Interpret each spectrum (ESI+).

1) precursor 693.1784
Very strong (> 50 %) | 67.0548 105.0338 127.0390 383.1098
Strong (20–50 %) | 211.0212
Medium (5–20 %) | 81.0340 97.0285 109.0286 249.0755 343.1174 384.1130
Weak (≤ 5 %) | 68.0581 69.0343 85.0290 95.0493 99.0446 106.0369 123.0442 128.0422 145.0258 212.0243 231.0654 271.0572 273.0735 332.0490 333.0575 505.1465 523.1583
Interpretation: Small ions: 127.0390 C6H7O3+, 109.0286 C6H5O2+, 97.0285 C5H5O2+, 81.0340 C5H5O+, 67.0548 C5H7+. Eluted at 3.1 min.

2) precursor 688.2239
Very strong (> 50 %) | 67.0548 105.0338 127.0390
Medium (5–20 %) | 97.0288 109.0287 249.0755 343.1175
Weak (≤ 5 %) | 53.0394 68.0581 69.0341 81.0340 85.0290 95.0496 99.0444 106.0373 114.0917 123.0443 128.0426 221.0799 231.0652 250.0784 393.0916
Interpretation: Small ions: 127.0390 C6H7O3+, 109.0287 C6H5O2+, 97.0288 C5H5O2+, 67.0548 C5H7+. Eluted at 3.1 min.

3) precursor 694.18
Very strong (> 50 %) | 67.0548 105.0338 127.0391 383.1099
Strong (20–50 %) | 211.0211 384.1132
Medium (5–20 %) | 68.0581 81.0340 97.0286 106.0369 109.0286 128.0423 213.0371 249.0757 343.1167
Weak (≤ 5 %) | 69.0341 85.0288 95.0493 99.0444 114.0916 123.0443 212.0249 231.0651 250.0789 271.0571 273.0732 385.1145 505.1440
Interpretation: Small ions: 127.0391 C6H7O3+, 109.0286 C6H5O2+, 97.0286 C5H5O2+, 81.0340 C5H5O+, 67.0548 C5H7+. Eluted at 3.1 min.

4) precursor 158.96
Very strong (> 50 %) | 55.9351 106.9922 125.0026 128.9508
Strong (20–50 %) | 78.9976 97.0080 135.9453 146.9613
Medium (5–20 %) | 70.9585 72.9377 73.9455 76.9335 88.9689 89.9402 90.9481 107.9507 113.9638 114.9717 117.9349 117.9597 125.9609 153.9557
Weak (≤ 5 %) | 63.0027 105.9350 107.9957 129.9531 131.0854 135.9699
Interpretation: Reads as inorganic or metal-containing ion. Eluted at 3.1 min.

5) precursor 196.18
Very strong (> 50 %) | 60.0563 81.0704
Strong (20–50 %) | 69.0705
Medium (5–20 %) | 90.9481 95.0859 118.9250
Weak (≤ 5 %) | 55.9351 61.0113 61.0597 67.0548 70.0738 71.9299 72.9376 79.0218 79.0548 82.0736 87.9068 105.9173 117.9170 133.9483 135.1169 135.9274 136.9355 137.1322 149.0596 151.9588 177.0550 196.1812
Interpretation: Small ions: 95.0859 C7H11+, 81.0704 C6H9+, 69.0705 C5H9+. Eluted at 3.1 min.

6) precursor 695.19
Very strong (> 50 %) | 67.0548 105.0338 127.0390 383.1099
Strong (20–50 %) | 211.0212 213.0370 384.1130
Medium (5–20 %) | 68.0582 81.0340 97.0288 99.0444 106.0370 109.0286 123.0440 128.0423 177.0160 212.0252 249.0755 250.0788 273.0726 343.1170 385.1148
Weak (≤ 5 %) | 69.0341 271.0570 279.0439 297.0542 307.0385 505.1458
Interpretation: Small ions: 127.0390 C6H7O3+, 123.0440 C7H7O2+, 109.0286 C6H5O2+, 99.0444 C5H7O2+, 97.0288 C5H5O2+, 81.0340 C5H5O+, 67.0548 C5H7+. Eluted at 3.1 min.

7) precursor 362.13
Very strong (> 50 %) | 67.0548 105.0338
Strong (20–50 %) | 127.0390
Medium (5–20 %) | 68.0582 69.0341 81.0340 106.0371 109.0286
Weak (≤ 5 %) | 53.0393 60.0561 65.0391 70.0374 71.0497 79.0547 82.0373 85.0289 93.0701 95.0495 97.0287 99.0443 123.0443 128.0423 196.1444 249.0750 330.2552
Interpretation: Ion formula probably C19H21O7+. The selected precursor is its M+1 isotope peak. Eluted at 3.1 min.

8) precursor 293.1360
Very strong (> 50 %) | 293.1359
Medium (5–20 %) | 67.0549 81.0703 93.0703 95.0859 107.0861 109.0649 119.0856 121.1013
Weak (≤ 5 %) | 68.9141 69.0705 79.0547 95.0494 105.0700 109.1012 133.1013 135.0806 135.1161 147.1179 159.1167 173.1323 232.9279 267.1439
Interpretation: Small ions: 135.0806 C9H11O+, 119.0856 C9H11+, 109.1012 C8H13+, 109.0649 C7H9O+, 107.0861 C8H11+, 105.0700 C8H9+, 95.0859 C7H11+, 95.0494 C6H7O+, 93.0703 C7H9+, 81.0703 C6H9+, 79.0547 C6H7+, 69.0705 C5H9+, 67.0549 C5H7+. Eluted at 3.2 min.

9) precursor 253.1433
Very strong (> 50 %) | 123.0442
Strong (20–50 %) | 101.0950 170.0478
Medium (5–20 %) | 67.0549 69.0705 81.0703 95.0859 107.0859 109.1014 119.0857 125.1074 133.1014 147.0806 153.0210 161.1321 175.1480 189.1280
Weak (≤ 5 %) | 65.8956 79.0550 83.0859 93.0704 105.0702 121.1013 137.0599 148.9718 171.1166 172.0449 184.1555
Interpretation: Small ions: 125.1074 C7H13N2+, 123.0442 C7H7O2+, 119.0857 C9H11+, 109.1014 C8H13+, 107.0859 C8H11+, 95.0859 C7H11+, 81.0703 C6H9+, 69.0705 C5H9+, 67.0549 C5H7+. Eluted at 3.2 min.

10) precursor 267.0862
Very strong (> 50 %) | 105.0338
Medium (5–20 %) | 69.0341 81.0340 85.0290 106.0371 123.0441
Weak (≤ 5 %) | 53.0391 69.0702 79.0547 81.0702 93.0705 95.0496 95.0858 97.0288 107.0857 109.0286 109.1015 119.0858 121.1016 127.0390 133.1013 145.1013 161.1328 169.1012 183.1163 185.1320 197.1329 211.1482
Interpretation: Small ions: 123.0441 C7H7O2+, 85.0290 C4H5O2+, 81.0340 C5H5O+, 69.0341 C4H5O+. Eluted at 3.2 min.

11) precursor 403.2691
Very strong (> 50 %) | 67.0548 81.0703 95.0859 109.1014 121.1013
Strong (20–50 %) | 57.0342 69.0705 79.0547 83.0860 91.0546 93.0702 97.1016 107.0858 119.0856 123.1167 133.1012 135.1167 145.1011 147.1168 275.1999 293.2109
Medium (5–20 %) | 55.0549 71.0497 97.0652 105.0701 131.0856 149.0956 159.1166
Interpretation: Small ions: 159.1166 C12H15+, 147.1168 C11H15+, 145.1011 C11H13+, 131.0856 C10H11+, 119.0856 C9H11+, 109.1014 C8H13+, 107.0858 C8H11+, 105.0701 C8H9+, 97.1016 C7H13+, 97.0652 C6H9O+, 95.0859 C7H11+, 93.0702 C7H9+, 91.0546 C7H7+, 83.0860 C6H11+, 81.0703 C6H9+, 79.0547 C6H7+, 71.0497 C4H7O+, 69.0705 C5H9+, 67.0548 C5H7+. Possible markers: 91.0546 (benzyl or tropylium). Eluted at 3.2 min.

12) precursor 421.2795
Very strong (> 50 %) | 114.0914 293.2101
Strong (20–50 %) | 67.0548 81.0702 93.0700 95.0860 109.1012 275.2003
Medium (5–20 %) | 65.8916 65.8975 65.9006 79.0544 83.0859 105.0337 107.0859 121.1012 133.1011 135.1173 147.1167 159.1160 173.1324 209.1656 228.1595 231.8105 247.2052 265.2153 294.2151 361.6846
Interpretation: Small ions: 173.1324 C13H17+, 147.1167 C11H15+, 114.0914 C6H12NO+, 109.1012 C8H13+, 107.0859 C8H11+, 95.0860 C7H11+, 93.0700 C7H9+, 83.0859 C6H11+, 81.0702 C6H9+, 79.0544 C6H7+, 67.0548 C5H7+. Eluted at 3.2 min.

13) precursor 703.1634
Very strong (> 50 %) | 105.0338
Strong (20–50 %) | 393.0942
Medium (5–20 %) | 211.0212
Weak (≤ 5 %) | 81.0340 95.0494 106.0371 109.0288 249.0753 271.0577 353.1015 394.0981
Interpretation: Unknown. Eluted at 3.2 min.

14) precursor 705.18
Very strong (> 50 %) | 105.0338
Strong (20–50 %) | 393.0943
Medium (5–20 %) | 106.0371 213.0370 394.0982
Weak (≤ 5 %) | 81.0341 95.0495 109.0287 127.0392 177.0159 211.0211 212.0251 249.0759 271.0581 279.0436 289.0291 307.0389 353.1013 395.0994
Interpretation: Not annotated. Eluted at 3.2 min.

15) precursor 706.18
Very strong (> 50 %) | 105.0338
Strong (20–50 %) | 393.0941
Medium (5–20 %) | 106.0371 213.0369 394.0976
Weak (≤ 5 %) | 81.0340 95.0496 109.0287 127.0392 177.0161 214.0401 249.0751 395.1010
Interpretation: Ion formula probably C34H34NaO15+. The selected precursor is its M+1 isotope peak. Eluted at 3.2 min.

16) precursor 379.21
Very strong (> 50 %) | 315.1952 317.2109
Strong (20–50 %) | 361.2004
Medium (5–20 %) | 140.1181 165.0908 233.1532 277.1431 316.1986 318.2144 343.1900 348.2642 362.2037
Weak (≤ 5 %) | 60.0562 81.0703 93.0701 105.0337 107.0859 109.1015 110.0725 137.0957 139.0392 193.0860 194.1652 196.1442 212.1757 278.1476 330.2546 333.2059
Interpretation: Small ions: 140.1181 C7H14N3+. Eluted at 3.2 min.

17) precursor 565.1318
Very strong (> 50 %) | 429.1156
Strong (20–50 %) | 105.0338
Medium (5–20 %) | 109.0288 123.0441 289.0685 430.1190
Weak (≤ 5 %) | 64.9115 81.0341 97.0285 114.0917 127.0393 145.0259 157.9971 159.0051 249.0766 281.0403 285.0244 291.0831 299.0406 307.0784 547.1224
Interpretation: Small ions: 123.0441 C7H7O2+, 109.0288 C6H5O2+. Eluted at 3.2 min.

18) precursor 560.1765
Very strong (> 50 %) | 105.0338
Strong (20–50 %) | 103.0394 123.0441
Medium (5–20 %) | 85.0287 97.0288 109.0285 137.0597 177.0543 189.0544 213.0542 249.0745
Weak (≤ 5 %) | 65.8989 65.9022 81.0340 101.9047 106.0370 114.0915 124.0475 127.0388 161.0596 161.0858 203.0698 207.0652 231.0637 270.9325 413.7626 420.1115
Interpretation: Small ions: 123.0441 C7H7O2+, 109.0285 C6H5O2+, 103.0394 C4H7O3+, 97.0288 C5H5O2+, 85.0287 C4H5O2+. Eluted at 3.2 min.

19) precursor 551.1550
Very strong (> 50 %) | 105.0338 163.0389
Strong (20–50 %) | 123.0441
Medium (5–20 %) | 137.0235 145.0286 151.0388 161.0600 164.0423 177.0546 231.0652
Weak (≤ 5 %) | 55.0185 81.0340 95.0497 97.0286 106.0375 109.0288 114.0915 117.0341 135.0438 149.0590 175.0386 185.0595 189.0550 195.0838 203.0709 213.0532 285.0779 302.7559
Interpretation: Small ions: 151.0388 C8H7O3+, 123.0441 C7H7O2+. Eluted at 3.2 min.

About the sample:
Sample origin: Euphorbiaceae
Acquired on: Q-Exactive Plus
Preparation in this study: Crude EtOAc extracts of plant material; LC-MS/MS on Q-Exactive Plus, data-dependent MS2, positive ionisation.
Setting: New Caledonia
Extract: ethyl acetate
Method: Q-Exactive Plus, ddMS2, positive mode
Material: plant crude extract
Study: New Caledonian Euphorbiaceae part2
